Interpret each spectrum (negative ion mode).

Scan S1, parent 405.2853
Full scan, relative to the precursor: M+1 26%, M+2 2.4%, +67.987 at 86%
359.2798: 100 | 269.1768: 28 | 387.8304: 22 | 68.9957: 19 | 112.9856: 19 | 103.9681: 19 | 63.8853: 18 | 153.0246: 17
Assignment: Mass differences fit CH2O2 to 359.2798. Composition C21H41O7-; not identified further. A better scan would help confirm this. Much of the strong signal is not assigned to this ion. Eluted at 7.8 min. CE 60.

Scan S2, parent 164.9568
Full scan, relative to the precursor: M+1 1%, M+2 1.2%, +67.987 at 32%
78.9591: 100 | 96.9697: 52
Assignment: Tentatively dihydroxymethyl dihydrogen phosphate, O=P(O)(O)OC(O)O (CH5O6P, [M+Na-2H]-). This ion alone may not settle the call. Eluted at 7.9 min. CE 60.

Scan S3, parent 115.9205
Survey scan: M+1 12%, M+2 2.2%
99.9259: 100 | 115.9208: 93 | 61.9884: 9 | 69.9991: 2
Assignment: Likely inorganic or metal-containing ion. Eluted at 7.8 min. CE 60.

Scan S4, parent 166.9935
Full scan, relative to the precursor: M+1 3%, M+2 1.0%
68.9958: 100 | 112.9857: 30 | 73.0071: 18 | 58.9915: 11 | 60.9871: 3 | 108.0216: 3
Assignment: Likely Hexafluoro-2-propanol, OC(C(F)(F)F)C(F)(F)F (C3H2F6O, [M-H]-). Eluted at 7.8 min. CE 60.
Possible structures for C3H2F6O [M-H]- (probability): Hexafluoro-2-propanol, OC(C(F)(F)F)C(F)(F)F: 0.72; none of these: 0.28

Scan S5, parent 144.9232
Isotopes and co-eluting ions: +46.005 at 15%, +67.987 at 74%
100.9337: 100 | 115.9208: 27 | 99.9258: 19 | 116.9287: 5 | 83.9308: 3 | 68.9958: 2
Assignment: Likely inorganic or metal-containing ion. Eluted at 7.7 min. CE 60.

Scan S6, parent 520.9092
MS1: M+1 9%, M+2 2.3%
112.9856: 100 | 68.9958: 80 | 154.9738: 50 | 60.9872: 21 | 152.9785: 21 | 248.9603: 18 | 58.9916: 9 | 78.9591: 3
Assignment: Likely inorganic or metal-containing ion. Eluted at 7.8 min. CE 60.

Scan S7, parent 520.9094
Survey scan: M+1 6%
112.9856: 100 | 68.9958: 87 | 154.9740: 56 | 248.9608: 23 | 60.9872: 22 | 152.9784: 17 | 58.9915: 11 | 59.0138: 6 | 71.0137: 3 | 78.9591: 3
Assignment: Likely inorganic or metal-containing ion. Eluted at 7.7 min. CE 60.

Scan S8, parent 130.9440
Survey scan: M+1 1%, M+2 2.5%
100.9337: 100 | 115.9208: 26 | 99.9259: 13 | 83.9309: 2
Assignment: Likely inorganic or metal-containing ion. Eluted at 7.8 min. CE 60.

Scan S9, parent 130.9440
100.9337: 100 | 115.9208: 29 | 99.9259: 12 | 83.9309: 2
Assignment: Likely inorganic or metal-containing ion. Eluted at 7.7 min. CE 60.

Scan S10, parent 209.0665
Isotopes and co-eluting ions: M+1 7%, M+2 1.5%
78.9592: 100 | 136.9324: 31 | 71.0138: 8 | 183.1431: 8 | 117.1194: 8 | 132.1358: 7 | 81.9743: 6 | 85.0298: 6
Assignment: Peaks explained: 85.0298 C4H5O2-, 71.0138 C3H3O2-. Best ion formula, uncertain: C7H13O7-. Much of the strong signal is not assigned to this ion. Eluted at 7.9 min. CE 60.

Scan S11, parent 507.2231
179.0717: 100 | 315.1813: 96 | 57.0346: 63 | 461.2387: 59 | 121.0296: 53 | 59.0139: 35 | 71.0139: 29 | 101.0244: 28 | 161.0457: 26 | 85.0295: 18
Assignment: Fragments: 315.1813 C16H27O6-, 179.0717 C10H11O3-, 57.0346 C3H5O-. Best ion formula, uncertain: C26H35O10-. The spectrum may be mixed. Eluted at 7.7 min. CE 60.

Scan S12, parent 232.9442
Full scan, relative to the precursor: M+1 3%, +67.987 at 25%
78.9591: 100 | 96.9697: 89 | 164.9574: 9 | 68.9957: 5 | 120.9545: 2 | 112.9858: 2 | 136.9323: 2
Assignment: Likely inorganic or metal-containing ion. Eluted at 7.9 min. CE 60.

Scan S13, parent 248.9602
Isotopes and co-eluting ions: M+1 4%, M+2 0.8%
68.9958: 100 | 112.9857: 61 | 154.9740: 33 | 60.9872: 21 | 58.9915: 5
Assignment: Likely inorganic or metal-containing ion. Eluted at 7.7 min. CE 60.

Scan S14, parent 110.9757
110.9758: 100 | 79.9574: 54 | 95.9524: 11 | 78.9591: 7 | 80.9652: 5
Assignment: Likely Methyl bisulfate, COS(=O)(=O)O (CH4O4S, [M-H]-). Eluted at 7.7 min. CE 60.
Possible structures for CH4O4S [M-H]- (probability): Methyl bisulfate, COS(=O)(=O)O: 0.81; none of these: 0.19

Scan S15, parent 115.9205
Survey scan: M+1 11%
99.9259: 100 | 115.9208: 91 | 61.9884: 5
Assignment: Likely inorganic or metal-containing ion. Eluted at 7.7 min. CE 60.

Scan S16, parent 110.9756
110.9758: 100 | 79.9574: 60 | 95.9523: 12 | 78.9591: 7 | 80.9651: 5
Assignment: Likely Methyl bisulfate, COS(=O)(=O)O (CH4O4S, [M-H]-). Eluted at 7.8 min. CE 60.
Possible structures for CH4O4S [M-H]- (probability): Methyl bisulfate, COS(=O)(=O)O: 0.81; none of these: 0.19

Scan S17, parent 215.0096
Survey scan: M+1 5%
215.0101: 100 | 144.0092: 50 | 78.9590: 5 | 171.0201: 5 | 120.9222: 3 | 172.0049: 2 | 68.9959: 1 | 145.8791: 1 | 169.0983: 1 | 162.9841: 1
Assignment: Best ion formula, uncertain: C10H3N2O4-. This spectrum alone may not be enough to confirm it. Eluted at 7.8 min. CE 60.
Possible structures for C10H4N2O4 [M-H]- (probability): pyrrolo[3,4-f]isoindole-1,3,5,7-tetrone, O=c1[nH]c(=O)c2cc3c(=O)[nH]c(=O)c3cc12: 0.29; pyrrolo[3,4-e]isoindole-1,3,6,8-tetrone, O=c1[nH]c(=O)c2c1ccc1c(=O)[nH]c(=O)c12: 0.04; none of these: 0.67

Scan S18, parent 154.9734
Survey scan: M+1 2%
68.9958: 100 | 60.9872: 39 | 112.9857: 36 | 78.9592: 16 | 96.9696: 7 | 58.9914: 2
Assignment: Likely inorganic or metal-containing ion. Eluted at 7.7 min. CE 60.

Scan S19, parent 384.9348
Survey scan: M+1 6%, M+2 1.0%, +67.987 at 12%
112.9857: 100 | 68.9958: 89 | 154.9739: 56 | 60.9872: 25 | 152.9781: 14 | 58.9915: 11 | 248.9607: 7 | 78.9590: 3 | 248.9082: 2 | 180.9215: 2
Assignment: Likely inorganic or metal-containing ion. Eluted at 7.8 min. CE 60.

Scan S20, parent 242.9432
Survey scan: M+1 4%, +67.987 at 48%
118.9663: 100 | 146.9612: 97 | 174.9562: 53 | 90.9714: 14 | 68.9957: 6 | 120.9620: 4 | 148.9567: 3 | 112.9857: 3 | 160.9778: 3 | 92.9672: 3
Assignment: Likely inorganic or metal-containing ion. Eluted at 7.8 min. CE 60.

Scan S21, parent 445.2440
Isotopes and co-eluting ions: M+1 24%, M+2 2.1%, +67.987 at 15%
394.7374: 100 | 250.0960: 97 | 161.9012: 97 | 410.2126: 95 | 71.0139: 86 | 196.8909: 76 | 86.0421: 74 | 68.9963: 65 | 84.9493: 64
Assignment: Best ion formula, uncertain: C22H37O9-. A better scan would help confirm this. Much of the strong signal is not assigned to this ion. Eluted at 7.8 min. CE 60.

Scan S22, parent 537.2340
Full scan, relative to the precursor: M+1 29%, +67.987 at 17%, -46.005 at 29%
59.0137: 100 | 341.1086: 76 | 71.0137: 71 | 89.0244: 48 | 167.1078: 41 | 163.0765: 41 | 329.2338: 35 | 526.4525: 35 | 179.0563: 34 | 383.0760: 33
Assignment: Main product ions: 341.1086 C12H21O11-, 71.0137 C3H3O2-, 59.0137 C2H3O2-. Best ion formula, uncertain: C27H37O11-. Eluted at 7.8 min. CE 60.

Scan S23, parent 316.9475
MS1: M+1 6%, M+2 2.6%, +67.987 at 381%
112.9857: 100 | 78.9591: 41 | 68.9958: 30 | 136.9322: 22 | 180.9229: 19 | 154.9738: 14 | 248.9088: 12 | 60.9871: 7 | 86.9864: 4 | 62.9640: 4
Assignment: Likely inorganic or metal-containing ion. Eluted at 7.9 min. CE 60.

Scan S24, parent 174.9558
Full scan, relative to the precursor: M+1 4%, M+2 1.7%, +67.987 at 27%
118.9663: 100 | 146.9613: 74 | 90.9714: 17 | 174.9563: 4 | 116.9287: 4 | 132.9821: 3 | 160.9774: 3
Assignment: Likely calcium adduct ion: CaC3H3O6-. Eluted at 7.7 min. CE 60.

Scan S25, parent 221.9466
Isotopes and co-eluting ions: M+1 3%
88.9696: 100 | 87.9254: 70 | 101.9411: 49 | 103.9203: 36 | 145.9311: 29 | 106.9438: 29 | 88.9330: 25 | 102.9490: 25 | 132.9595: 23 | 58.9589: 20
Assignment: Likely inorganic or metal-containing ion. Eluted at 7.8 min. CE 60.

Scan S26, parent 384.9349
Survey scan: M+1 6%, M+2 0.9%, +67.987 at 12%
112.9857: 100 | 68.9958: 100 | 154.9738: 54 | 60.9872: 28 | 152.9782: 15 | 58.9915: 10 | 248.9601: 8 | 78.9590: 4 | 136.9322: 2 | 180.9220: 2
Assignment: Likely inorganic or metal-containing ion. Eluted at 7.9 min. CE 60.

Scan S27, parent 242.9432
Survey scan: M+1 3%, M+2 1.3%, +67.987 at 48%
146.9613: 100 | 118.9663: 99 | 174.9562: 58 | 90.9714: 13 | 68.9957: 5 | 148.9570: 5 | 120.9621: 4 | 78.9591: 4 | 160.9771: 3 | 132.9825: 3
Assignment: Likely inorganic or metal-containing ion. Eluted at 7.9 min. CE 60.

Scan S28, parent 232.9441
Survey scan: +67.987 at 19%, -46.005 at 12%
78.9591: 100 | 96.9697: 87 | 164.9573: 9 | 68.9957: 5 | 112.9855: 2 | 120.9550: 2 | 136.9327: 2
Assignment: Likely inorganic or metal-containing ion. Eluted at 7.7 min. CE 60.

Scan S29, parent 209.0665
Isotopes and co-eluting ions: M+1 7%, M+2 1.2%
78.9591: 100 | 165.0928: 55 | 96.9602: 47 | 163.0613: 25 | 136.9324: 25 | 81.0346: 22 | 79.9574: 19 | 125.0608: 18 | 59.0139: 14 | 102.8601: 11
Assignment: Mass differences fit CH2O2 to 163.0613. Assigned ions: 163.0613 C6H11O5-, 81.0346 C5H5O-, 59.0139 C2H3O2-. Composition C7H13O7-; not identified further. Much of the strong signal is not assigned to this ion. Eluted at 7.7 min. CE 60.

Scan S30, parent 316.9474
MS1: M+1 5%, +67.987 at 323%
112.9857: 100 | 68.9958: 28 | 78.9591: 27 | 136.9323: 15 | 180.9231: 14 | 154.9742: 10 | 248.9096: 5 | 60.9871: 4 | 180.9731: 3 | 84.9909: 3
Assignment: Likely inorganic or metal-containing ion. Eluted at 7.7 min. CE 60.

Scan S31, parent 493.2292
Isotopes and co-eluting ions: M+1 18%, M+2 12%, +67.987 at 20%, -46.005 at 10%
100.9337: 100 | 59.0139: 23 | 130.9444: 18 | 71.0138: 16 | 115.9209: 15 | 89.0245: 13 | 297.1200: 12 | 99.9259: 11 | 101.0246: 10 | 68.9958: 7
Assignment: Composition C22H37O12-; not identified further. A better scan would help confirm this. Much of the strong signal is not assigned to this ion. Eluted at 7.9 min. CE 60.

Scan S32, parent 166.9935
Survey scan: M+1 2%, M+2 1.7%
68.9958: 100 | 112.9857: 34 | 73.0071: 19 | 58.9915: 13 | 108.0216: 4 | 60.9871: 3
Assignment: Likely Hexafluoro-2-propanol, OC(C(F)(F)F)C(F)(F)F (C3H2F6O, [M-H]-). Eluted at 7.7 min. CE 60.
Possible structures for C3H2F6O [M-H]- (probability): Hexafluoro-2-propanol, OC(C(F)(F)F)C(F)(F)F: 0.72; none of these: 0.28

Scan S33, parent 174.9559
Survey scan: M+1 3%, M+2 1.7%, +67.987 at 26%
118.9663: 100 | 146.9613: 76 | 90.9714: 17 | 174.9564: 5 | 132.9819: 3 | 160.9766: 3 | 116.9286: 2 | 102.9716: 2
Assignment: Likely calcium adduct ion: CaC3H3O6-. Eluted at 7.8 min. CE 60.

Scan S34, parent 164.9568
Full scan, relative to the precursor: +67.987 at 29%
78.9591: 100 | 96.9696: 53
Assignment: Tentatively dihydroxymethyl dihydrogen phosphate, O=P(O)(O)OC(O)O (CH5O6P, [M+Na-2H]-). This ion alone may not settle the call. Eluted at 7.7 min. CE 60.

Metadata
Species: Quercus ilex
Acquired on: Thermo Q Exactive Orbitrap
Sample metadata: time: day 12; material: leaf; method: negative mode; treatment: control (watered, not inoculated); chromatography: Reversed phase; ACQUITY UPLC BEH C18 (100 x 2.1mm,1.7um)
Title: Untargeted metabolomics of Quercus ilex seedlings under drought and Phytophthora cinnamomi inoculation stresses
